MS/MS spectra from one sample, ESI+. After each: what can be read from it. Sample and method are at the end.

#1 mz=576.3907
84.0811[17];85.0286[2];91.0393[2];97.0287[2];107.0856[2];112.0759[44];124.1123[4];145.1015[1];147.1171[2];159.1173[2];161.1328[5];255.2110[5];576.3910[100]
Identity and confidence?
Best ion formula, uncertain: C33H54NO7+. Estimated probability 0.76. It comes off at 8.3 min.
Assigned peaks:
84.0811 C5H10N+
91.0393 C3H7O3+
112.0759 C6H10NO+
124.1123 C8H14N+
147.1171 C11H15+
161.1328 C12H17+
255.2110 C19H27+
576.3910 precursor

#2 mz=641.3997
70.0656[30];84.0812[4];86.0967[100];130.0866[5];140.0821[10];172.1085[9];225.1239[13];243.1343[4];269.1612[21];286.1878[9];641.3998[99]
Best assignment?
Best ion formula, uncertain: C29H53N8O8+. Estimated probability 0.66. It comes off at 8.3 min.
Assigned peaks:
70.0656 C4H8N+
86.0967 C5H12N+
130.0866 C6H12NO2+
140.0821 C6H10N3O+
172.1085 C7H14N3O2+
225.1239 C11H17N2O3+
243.1343 C11H19N2O4+
286.1878 C12H24N5O3+
641.3998 precursor

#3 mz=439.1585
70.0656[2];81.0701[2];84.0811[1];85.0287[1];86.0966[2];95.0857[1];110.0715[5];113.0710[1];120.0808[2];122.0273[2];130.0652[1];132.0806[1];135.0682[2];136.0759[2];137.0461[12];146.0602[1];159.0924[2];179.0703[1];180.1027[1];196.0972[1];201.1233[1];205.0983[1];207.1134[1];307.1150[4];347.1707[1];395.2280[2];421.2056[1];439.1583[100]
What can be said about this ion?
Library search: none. No formula scored well. Neutral losses: C5H8O4 to 307.1150. By mass alone: 159.0924 C10H11N2+, 136.0759 C8H10NO+, 132.0806 C9H10N+, 130.0652 C9H8N+, 120.0808 C8H10N+, 113.0710 C5H9N2O+, 110.0715 C5H8N3+, 95.0857 C7H11+, 86.0966 C5H12N+, 85.0287 C4H5O2+, 84.0811 C5H10N+, 81.0701 C6H9+, 70.0656 C4H8N+. It comes off at 8.3 min.

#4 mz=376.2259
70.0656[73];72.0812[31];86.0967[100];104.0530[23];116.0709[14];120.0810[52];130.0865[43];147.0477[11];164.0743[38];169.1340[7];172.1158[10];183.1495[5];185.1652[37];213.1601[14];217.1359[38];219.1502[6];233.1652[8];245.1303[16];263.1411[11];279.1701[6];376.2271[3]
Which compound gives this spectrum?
Best ion formula, uncertain: C20H30N3O4+. Estimated probability 0.73. It comes off at 8.3 min.
Assigned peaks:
70.0656 C4H8N+
72.0812 C4H10N+
86.0967 C5H12N+
116.0709 C5H10NO2+
120.0810 C8H10N+
130.0865 C6H12NO2+
169.1340 C9H17N2O+
183.1495 C10H19N2O+
185.1652 C10H21N2O+
213.1601 C11H21N2O2+
219.1502 C13H19N2O+
233.1652 C14H21N2O+
263.1411 C17H17N3+•
279.1701 C15H23N2O3+ (loss of C5H7NO)
376.2271 precursor

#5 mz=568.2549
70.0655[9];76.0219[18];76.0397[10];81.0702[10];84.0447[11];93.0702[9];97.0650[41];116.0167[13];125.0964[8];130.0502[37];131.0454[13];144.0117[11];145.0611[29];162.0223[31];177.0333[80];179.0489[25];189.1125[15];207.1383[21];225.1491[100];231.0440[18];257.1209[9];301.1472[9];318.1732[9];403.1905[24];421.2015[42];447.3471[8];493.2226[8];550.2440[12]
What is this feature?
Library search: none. No formula scored well. Neutral losses: H2O to 550.2440. By mass alone: 145.0611 C5H9N2O3+, 130.0502 C5H8NO3+, 125.0964 C8H13O+, 97.0650 C6H9O+, 93.0702 C7H9+, 84.0447 C4H6NO+, 81.0702 C6H9+, 76.0397 C2H6NO2+, 70.0655 C4H8N+. It comes off at 8.3 min.

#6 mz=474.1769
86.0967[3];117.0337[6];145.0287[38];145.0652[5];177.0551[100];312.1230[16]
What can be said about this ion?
C24H28NO9+; most likely C24H27NO9 as [M+H]+. No structure assigned. Estimated probability 0.81. It comes off at 8.3 min.
Assigned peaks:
117.0337 C8H5O+
145.0287 C9H5O2+
145.0652 C10H9O+
177.0551 C10H9O3+
312.1230 C18H18NO4+

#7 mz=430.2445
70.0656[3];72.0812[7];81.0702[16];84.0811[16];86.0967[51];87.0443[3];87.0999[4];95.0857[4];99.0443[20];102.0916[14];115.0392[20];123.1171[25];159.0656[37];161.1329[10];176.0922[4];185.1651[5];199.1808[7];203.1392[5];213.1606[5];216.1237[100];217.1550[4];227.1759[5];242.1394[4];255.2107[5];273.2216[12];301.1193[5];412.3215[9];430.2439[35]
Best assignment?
Best ion formula, uncertain: C21H36NO8+. Estimated probability 0.58. It comes off at 8.3 min.
Candidates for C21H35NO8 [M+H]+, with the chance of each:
CC1(C)CC(OC(=O)CCCC(=O)O)CC(C)(C)N1CCOC(=O)CCCC(=O)O (in silico) (0.14)
none of these (0.86)
Assigned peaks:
72.0812 C4H10N+
81.0702 C6H9+
84.0811 C5H10N+
86.0967 C5H12N+
95.0857 C7H11+
99.0443 C5H7O2+
102.0916 C5H12NO+
115.0392 C5H7O3+
123.1171 C9H15+
159.0656 C7H11O4+
161.1329 C12H17+
216.1237 C10H18NO4+
242.1394 C12H20NO4+
255.2107 C19H27+
273.2216 C19H29O+
430.2439 precursor

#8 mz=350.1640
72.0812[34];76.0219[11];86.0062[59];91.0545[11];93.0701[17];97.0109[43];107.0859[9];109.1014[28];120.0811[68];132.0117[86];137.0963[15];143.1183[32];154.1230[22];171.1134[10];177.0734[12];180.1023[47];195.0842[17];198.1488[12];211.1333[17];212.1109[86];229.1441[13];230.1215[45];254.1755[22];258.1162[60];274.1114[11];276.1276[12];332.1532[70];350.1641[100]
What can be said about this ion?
C15H28NO6S+; most likely C15H27NO6S as [M+H]+. No structure assigned. Likely class: Carboxylic acids and derivatives. Estimated probability 0.86. It comes off at 8.3 min.
Candidates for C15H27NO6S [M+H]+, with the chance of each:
O=C(CCCCCCCC1NC(C(=O)O)CS1)OCC(O)CO (in silico) (0.21)
none of these (0.79)
Assigned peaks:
72.0812 C4H10N+
76.0219 C2H6NS+
86.0062 C3H4NS+
91.0545 C7H7+
93.0701 C7H9+
97.0109 C5H5S+
107.0859 C8H11+
109.1014 C8H13+
120.0811 C8H10N+
132.0117 C4H6NO2S+
137.0963 C9H13O+
154.1230 C9H16NO+
177.0734 C11H13S+
180.1023 C10H14NO2+
198.1488 C11H20NO2+
211.1333 C12H19O3+
212.1109 C11H18NOS+
229.1441 C12H21O4+
230.1215 C11H20NO2S+
254.1755 C14H24NO3+ (loss of CH4O3S)
258.1162 C12H20NO3S+ (loss of C3H8O3)
274.1114 C12H20NO4S+ (loss of C3H8O2)
276.1276 C12H22NO4S+ (loss of C3H6O2)
332.1532 C15H26NO5S+ (loss of H2O)
350.1641 precursor

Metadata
Organism: Solanum lycopersicum
Mass spectrometer: Q Exactive
Extract: methanol-water (1:1)
Method: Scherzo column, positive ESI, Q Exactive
Material: Placenta
Title: Tomato Endophyte Positive Mode
Tags: Tomato, Endophyte
